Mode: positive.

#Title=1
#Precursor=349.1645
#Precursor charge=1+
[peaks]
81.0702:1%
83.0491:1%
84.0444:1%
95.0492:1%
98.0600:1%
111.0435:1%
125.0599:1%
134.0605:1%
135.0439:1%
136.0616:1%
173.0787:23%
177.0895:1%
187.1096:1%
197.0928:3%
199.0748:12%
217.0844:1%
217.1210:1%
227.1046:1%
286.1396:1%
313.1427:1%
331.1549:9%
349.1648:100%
Losses from the precursor: H2O to 331.1549. Fragments with one fitting formula: 136.0616 C5H6N5+. No formula scored well. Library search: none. It comes off at 60 s.

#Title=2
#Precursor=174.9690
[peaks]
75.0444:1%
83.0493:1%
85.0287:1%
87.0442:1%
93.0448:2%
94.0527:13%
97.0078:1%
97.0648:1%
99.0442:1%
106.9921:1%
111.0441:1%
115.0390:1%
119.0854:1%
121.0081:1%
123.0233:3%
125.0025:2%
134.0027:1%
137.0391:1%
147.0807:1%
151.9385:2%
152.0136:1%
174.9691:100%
No formula scored well. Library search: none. It comes off at 65 s.

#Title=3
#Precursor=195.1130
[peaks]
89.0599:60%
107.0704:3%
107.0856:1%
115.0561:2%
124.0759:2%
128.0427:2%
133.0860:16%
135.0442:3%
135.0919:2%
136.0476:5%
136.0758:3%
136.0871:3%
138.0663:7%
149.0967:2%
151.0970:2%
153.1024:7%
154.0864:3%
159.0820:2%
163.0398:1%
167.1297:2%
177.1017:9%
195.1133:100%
Likely formula C10H14N2O2 ([M+H]+, ion C10H15N2O2+). Confidence 0.77. It comes off at 56 s.
Assigned peaks: 135.0442 C8H7O2+ (loss of C2H8N2) | 136.0758 C8H10NO+ (loss of C2H5NO) | 153.1024 C8H13N2O+ (loss of C2H2O) | 154.0864 C8H12NO2+ (loss of C2H3N) | 177.1017 C10H13N2O+ (loss of H2O) | 195.1133 C10H15N2O2+ (precursor)
Ranked candidates for C10H14N2O2 [M+H]+: O=C1C2CCCN2C(=O)C2CCCN12 (0.11) | Laccarin, CC(O)=C1C(O)=NC2C1=NCCC2C (0.04) | not listed (0.85)

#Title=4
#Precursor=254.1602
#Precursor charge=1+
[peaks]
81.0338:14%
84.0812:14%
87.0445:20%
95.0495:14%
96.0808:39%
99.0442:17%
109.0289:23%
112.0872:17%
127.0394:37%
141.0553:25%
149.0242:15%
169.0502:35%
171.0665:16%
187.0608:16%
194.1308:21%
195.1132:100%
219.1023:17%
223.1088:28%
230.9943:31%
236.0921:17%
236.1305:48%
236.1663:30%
Ion formula C10H24NO6+; adduct and structure open. A better scan would help confirm this. It comes off at 57 s.

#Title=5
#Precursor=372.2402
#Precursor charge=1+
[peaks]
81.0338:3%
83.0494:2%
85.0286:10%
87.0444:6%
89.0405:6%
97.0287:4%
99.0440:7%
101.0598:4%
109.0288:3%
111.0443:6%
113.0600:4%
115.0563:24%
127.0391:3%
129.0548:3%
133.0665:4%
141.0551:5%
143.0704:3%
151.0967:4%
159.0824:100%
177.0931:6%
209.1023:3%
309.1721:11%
Fragments with one fitting formula: 111.0443 C6H7O2+, 99.0440 C5H7O2+, 87.0444 C4H7O2+, 85.0286 C4H5O2+. No formula scored well. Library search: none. It comes off at 58 s.

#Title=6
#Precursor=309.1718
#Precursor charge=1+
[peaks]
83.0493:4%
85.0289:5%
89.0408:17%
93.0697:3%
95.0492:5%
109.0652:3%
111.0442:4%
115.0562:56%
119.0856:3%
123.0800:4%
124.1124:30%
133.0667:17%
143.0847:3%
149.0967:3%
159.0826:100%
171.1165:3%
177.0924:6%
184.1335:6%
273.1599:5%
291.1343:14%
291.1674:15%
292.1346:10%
Fragments with one fitting formula: 124.1124 C8H14N+, 85.0289 C4H5O2+. No formula scored well. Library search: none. It comes off at 66 s.

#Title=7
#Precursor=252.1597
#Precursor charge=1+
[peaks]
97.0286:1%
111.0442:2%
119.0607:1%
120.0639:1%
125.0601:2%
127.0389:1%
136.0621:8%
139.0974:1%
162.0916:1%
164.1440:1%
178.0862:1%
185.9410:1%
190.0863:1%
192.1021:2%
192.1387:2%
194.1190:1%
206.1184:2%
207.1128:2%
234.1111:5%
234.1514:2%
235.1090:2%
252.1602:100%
Ion formula probably C14H22NO3+. It comes off at 68 s.

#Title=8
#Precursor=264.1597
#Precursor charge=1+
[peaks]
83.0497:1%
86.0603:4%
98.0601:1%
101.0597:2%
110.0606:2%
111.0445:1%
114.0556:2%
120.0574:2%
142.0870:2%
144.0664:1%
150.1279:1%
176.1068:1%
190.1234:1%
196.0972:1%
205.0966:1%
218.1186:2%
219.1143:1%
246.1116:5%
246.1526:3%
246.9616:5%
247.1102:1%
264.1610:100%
Likely formula C15H21NO3 ([M+H]+, ion C15H22NO3+). Confidence 0.90. It comes off at 70 s.
Assigned peaks: 83.0497 C5H7O+ | 86.0603 C4H8NO+ | 98.0601 C5H8NO+ | 101.0597 C5H9O2+ | 110.0606 C6H8NO+ | 111.0445 C6H7O2+ | 114.0556 C5H8NO2+ | 120.0574 C8H8O+• | 142.0870 C7H12NO2+ | 144.0664 C6H10NO3+ | 150.1279 C10H16N+ | 176.1068 C11H14NO+ (loss of C4H8O2) | 190.1234 C12H16NO+ (loss of C3H6O2) | 196.0972 C10H14NO3+ (loss of C5H8) | 218.1186 C13H16NO2+ (loss of C2H6O) | 264.1610 C15H22NO3+ (precursor)

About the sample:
Source given for the study: environmental samples
MS platform: Q Exactive
Study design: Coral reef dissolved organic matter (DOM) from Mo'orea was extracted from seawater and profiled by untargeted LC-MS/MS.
Method: Q Exactive LC-MS/MS, PPL extract
Material: seawater DOM (PPL extract)
Setting: coral reef, Mo'orea
Dataset: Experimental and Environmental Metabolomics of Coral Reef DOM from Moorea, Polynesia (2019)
